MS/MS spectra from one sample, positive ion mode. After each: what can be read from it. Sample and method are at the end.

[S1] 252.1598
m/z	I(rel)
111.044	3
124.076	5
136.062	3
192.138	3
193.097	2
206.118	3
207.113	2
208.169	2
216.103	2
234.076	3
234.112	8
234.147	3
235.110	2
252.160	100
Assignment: Tentative composition C14H22NO3+. Retention time: 61 s.
Annotated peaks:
- 111.044: C6H7O2+
- 124.076: C7H10NO+
- 192.138: C12H18NO+ loss of C2H4O2
- 206.118: C12H16NO2+ loss of C2H6O
- 252.160: C14H22NO3+ (precursor)

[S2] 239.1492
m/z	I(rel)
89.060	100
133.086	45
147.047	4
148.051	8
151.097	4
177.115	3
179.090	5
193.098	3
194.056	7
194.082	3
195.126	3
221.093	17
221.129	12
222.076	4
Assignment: Small ions: 133.086 C6H13O3+, 89.060 C4H9O2+. Commonly read as 133.086 (polyethylene glycol unit), 89.060 (polyethylene glycol unit), though other structures fit. Candidate ion formulas, none certain: C10H23O6+ 0.10. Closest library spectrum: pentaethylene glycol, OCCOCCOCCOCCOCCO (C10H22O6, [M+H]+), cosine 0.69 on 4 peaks; too weak to name it. Retention time: 62 s.

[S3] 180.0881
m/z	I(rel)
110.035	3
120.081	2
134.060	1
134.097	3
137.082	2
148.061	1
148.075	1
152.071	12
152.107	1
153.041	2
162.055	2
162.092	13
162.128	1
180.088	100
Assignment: C7H10N5O+; most likely C7H9N5O as [M+H]+. No structure assigned. Retention time: 62 s.

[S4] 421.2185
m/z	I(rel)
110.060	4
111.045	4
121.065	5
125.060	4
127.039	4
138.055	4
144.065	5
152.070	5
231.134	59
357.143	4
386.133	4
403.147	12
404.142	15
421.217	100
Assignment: Small ions: 152.070 C8H10NO2+, 144.065 C6H10NO3+, 138.055 C7H8NO2+, 127.039 C6H7O3+, 121.065 C8H9O+, 111.045 C6H7O2+, 110.060 C6H8NO+. Candidate ion formulas, none certain: C18H33N2O9+ 0.47. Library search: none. Retention time: 64 s.

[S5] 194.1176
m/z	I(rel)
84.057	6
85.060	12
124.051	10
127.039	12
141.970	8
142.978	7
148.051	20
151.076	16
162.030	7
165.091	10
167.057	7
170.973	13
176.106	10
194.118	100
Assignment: Mass differences fit H2O to 176.106. Small ions: 165.091 C10H13O2+, 151.076 C9H11O2+, 124.051 C5H6N3O+. No formula scored well. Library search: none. Retention time: 65 s.

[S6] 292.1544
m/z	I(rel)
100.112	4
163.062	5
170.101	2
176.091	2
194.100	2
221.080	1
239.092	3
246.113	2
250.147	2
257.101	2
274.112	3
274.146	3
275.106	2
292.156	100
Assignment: C16H22NO4+; most likely C16H21NO4 as [M+H]+. No structure assigned. Retention time: 66 s.
Annotated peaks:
- 100.112: C6H14N+
- 163.062: C9H9NO2+•
- 176.091: C7H14NO4+
- 221.080: C12H13O4+ loss of C4H9N
- 246.113: C14H16NO3+ loss of C2H6O
- 292.156: C16H22NO4+ (precursor)

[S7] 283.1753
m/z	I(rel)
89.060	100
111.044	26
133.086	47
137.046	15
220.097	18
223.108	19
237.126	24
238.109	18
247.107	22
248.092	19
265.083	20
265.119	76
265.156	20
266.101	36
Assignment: Small ions: 137.046 C5H5N4O+, 133.086 C6H13O3+, 89.060 C4H9O2+. Commonly read as 133.086 (polyethylene glycol unit), 89.060 (polyethylene glycol unit), though other structures fit. No formula scored well. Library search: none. Retention time: 68 s.

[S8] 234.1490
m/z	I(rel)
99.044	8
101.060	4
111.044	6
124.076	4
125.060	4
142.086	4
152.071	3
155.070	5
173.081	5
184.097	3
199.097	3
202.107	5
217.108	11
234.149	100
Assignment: Tentative composition C14H20NO2+. This scan alone may not settle the call. Retention time: 79 s.
Annotated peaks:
- 99.044: C5H7O2+
- 101.060: C5H9O2+
- 111.044: C6H7O2+
- 124.076: C7H10NO+
- 125.060: C7H9O2+
- 142.086: C7H12NO2+ loss of C7H8
- 152.071: C8H10NO2+ loss of C6H10
- 234.149: C14H20NO2+ (precursor)

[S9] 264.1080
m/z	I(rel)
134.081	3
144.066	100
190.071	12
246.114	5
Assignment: C10H18NO7+; most likely C10H17NO7 as [M+H]+. No structure assigned. Retention time: 79 s.
Chance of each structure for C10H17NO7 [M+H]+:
- CC(O)C(NC(CCCC(=O)O)C(=O)O)C(=O)O (10%)
- 2-acetamido-5-(2,3-dihydroxypropoxy)-5-oxopentanoic acid, CC(=O)NC(CCC(=O)OCC(O)CO)C(=O)O (8%)
- other (82%)
Annotated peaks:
- 144.066: C6H10NO3+
- 190.071: C7H12NO5+ loss of C3H6O2

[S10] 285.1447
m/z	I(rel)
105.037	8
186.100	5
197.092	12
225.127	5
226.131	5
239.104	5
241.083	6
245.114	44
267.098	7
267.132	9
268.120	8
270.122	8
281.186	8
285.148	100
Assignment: Mass differences fit C2H6O to 239.104. Candidate ion formulas, none certain: C13H21N2O5+ 0.91. If right, neutral C13H20N2O5, [M+H]+. Assuming C13H21N2O5+: assigned ions: 245.114 C10H17N2O5+, 241.083 C10H13N2O5+, 239.104 C11H15N2O4+, 197.092 C9H13N2O3+. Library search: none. Retention time: 87 s.

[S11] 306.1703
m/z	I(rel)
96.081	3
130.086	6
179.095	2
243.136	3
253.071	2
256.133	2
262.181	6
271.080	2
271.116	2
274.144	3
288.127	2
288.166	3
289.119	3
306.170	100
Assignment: Tentative composition C17H24NO4+. Retention time: 88 s.
Annotated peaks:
- 96.081: C6H10N+
- 130.086: C6H12NO2+
- 179.095: C10H13NO2+•
- 256.133: C16H18NO2+ loss of CH6O2
- 262.181: C16H24NO2+ loss of CO2
- 274.144: C16H20NO3+ loss of CH4O
- 306.170: C17H24NO4+ (precursor)

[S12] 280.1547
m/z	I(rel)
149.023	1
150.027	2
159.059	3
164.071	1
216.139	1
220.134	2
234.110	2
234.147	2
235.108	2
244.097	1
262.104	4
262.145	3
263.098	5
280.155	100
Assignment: Composition C15H22NO4+; not identified further. Retention time: 89 s.

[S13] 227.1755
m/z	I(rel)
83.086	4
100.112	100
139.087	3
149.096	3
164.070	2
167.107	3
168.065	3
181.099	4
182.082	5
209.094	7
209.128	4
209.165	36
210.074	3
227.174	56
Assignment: C12H23N2O2+; most likely C12H22N2O2 as [M+H]+. No structure assigned. Retention time: 89 s.
Annotated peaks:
- 100.112: C6H14N+
- 209.165: C12H21N2O+ loss of H2O
- 227.174: C12H23N2O2+ (precursor)

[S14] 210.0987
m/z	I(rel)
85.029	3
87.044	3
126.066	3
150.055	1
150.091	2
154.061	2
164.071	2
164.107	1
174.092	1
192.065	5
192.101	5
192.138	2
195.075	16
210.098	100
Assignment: C8H12N5O2+; most likely C8H11N5O2 as [M+H]+. No structure assigned. Retention time: 90 s.
Chance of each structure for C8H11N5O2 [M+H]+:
- 8-Aminocaffeine, Cn1c(=O)c2c(nc(N)n2C)n(C)c1=O (7%)
- 8-hydroxy-6-imino-1,3,9-trimethylpurin-2-one, Cn1c(=N)c2nc(O)n(C)c2n(C)c1=O (5%)
- 2-amino-6-methoxy-7,9-dimethylpurin-8-one, COc1nc(N)nc2c1n(C)c(=O)n2C (4%)
- other (84%)
Annotated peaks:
- 85.029: C4H5O2+
- 87.044: C4H7O2+
- 126.066: C5H8N3O+ loss of C3H4N2O
- 154.061: C6H8N3O2+ loss of C2H4N2
- 192.065: C8H8N4O2+•
- 195.075: C7H9N5O2+•
- 210.098: C8H12N5O2+ (precursor)

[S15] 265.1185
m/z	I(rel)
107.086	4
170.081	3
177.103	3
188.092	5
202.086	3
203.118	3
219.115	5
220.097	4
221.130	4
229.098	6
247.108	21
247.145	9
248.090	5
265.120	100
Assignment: Tentative composition C13H17N2O4+. Retention time: 92 s.
Annotated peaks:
- 107.086: C8H11+
- 170.081: C8H12NO3+ loss of C5H5NO
- 177.103: C10H13N2O+ loss of C3H4O3
- 188.092: C8H14NO4+ loss of C5H3N
- 202.086: C12H12NO2+ loss of CH5NO2
- 203.118: C12H15N2O+ loss of CH2O3
- 220.097: C12H14NO3+ loss of CH3NO
- 229.098: C13H13N2O2+ loss of 2 H2O
- 247.108: C13H15N2O3+ loss of H2O
- 265.120: C13H17N2O4+ (precursor)

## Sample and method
Source given for the study: Ocean Environmental Samples
Acquired on: Q Exactive
Method: Q Exactive
Title: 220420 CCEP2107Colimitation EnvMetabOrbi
Keywords: Ocean
MassIVE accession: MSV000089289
